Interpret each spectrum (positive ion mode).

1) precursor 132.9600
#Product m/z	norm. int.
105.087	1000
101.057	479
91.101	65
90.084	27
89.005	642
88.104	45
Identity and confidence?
Reads as inorganic or metal-containing ion. A better scan would help confirm this. tR 657 s.

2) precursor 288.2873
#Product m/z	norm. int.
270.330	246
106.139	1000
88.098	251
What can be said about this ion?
Tentative composition C17H38NO2+. A better scan would help confirm this. Some main peaks are unassigned, so the spectrum may be mixed. tR 659 s.

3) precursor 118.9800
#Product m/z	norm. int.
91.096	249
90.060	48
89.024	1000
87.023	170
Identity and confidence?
Reads as inorganic or metal-containing ion. A better scan would help confirm this. tR 658 s.

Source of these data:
MS platform: LTQ Orbitrap Velos (Thermo Scientific)
Preparation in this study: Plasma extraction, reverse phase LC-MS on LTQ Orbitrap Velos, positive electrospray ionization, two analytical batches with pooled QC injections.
Sample: run type: pooled QC
Project: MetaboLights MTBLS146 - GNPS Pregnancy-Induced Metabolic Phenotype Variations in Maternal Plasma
Tags: Homo sapiens
MassIVE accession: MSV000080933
